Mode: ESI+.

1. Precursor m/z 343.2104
strong (>30%): 343.2099 [C18H31O6+ precursor]
medium (5-30%): 81.0700 [C6H9+] 83.0859 [C6H11+] 93.0698 [C7H9+] 95.0855 [C7H11+] 107.0861 [C8H11+] 109.1016 [C8H13+] 119.0855 [C9H11+] 121.1012 [C9H13+] 125.0961 [C8H13O+] 133.1013 [C10H13+] 145.1014 [C11H13+] 159.1165 [C12H15+] 215.1792 [C16H23+]
weak (<5%): 97.1010 [C7H13+] 109.0648 [C7H9O+] 131.0857 [C10H11+] 135.0807 [C9H11O+] 135.1165 [C10H15+] 171.1159 173.1328 [C13H17+] 185.1328 [C14H17+]
Interpretation: Tentative composition C18H31O6+. Another ion of the same compound would help confirm this. Elutes at 291 s.

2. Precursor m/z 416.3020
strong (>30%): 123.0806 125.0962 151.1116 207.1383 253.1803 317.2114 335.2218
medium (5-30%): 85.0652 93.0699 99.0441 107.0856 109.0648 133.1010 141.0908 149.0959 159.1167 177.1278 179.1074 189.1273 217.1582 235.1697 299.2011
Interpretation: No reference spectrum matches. Formula candidates: C22H42NO6+ (score 0.52, explains 96%). Assuming C22H42NO6+: assigned ions: 335.2218 C20H31O4+, 317.2114 C20H29O3+, 299.2011 C20H27O2+, 253.1803 C15H25O3+, 217.1582 C15H21O+, 207.1383 C13H19O2+, 189.1273 C13H17O+, 179.1074 C11H15O2+, 177.1278 C12H17O+, 159.1167 C12H15+, 151.1116 C10H15O+, 149.0959 C10H13O+, 141.0908 C8H13O2+, 133.1010 C10H13+, 125.0962 C8H13O+, 123.0806 C8H11O+, 109.0648 C7H9O+, 107.0856 C8H11+, 99.0441 C5H7O2+, 93.0699 C7H9+, 85.0652 C5H9O+. Elutes at 290 s.

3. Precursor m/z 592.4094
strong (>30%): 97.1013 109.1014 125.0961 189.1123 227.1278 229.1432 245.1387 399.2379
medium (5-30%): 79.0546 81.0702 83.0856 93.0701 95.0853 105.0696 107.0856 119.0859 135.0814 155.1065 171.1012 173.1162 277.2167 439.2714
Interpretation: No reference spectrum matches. Formula: undetermined. Fragments with one fitting formula: 125.0961 C8H13O+, 119.0859 C9H11+, 109.1014 C8H13+, 107.0856 C8H11+, 105.0696 C8H9+, 97.1013 C7H13+, 95.0853 C7H11+, 93.0701 C7H9+, 83.0856 C6H11+, 81.0702 C6H9+, 79.0546 C6H7+. Elutes at 289 s.

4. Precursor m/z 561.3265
strong (>30%): 83.0857 [C6H11+] 97.1012 [C7H13+] 111.0806 [C7H11O+] 125.0962 [C8H13O+] 175.0965 [C8H15O4+] 189.1121 [C9H17O4+] 213.1120 [C11H17O4+] 227.1278 [C12H19O4+] 355.2121 [C19H31O6+] 373.2227 [C19H33O7+] 401.2161 [C20H33O8+] 525.3054 [C28H45O9+ (2 H2O lost)] 543.3156 [C28H47O10+ (H2O lost)]
medium (5-30%): 107.0854 [C8H11+] 129.0910 [C7H13O2+] 153.0909 [C9H13O2+] 157.0861 [C8H13O3+] 171.1013 [C9H15O3+] 245.1381 [C12H21O5+] 369.2294 387.2379 [C20H35O7+] 415.2337 [C21H35O8+]
Interpretation: Tentative composition C28H49O11+. Elutes at 296 s.

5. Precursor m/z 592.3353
strong (>30%): 125.0961 [C8H13O+] 189.1123 [C9H17O4+] 227.1279 [C12H19O4+]
medium (5-30%): 83.0856 [C6H11+] 97.1013 [C7H13+] 107.0853 [C8H11+] 109.1012 [C8H13+] 125.0599 [C7H9O2+] 143.0703 [C7H11O3+] 153.0908 [C9H13O2+] 171.1019 [C9H15O3+] 199.0952 213.1126 [C11H17O4+] 245.1389 [C12H21O5+] 369.1894 [C19H29O7+] 387.2012 [C19H31O8+] 397.2233 [C21H33O7+] 399.2386 [C21H35O7+] 415.2328 [C21H35O8+] 439.2680 [C24H39O7+] 539.2844 [C28H43O10+ (2 H2O + NH3 lost)] 557.2971 [C28H45O11+ (H2O + NH3 lost)]
Interpretation: Tentative composition C28H50NO12+. Elutes at 293 s.

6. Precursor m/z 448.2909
strong (>30%): 83.0493 [C5H7O+] 97.1010 [C7H13+] 123.1167 [C9H15+] 125.0963 [C8H13O+] 189.1128 [C9H17O4+] 227.1280 [C12H19O4+] 245.1381 [C12H21O5+] 413.2535 [C22H37O7+ (H2O + NH3 lost)]
medium (5-30%): 81.0701 [C6H9+] 83.0855 [C6H11+] 105.0699 [C8H9+] 107.0858 [C8H11+] 109.1011 [C8H13+] 133.1013 [C10H13+] 155.9547 171.1013 [C9H15O3+] 187.1328 [C10H19O3+] 243.1590 [C13H23O4+] 272.8697 296.8822 363.9470 369.7785
Interpretation: Tentative composition C22H42NO8+. Elutes at 285 s.

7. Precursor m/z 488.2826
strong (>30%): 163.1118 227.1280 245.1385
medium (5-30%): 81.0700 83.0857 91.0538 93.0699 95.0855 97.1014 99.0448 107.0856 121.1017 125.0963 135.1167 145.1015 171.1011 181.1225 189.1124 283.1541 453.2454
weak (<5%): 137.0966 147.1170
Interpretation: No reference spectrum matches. Formula: undetermined. Precursor loses H2O + NH3 to 453.2454. Fragments with one fitting formula: 163.1118 C11H15O+, 145.1015 C11H13+, 135.1167 C10H15+, 125.0963 C8H13O+, 121.1017 C9H13+, 107.0856 C8H11+, 99.0448 C5H7O2+, 97.1014 C7H13+, 95.0855 C7H11+, 93.0699 C7H9+, 91.0538 C7H7+, 83.0857 C6H11+, 81.0700 C6H9+. Elutes at 282 s.

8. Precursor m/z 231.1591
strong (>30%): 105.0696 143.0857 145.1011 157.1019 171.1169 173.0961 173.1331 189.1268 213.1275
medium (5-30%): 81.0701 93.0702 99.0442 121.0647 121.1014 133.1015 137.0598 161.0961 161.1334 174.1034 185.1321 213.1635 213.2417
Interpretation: Ion formula C12H23O4+; adduct and structure open. This scan alone may not settle the call. Elutes at 282 s.

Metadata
Organism listed for the study: Homo sapiens
MS platform: Q Exactive
Material: surface swab
Extract: ethanol
Setting: house
Dataset: Homechem LCMS data
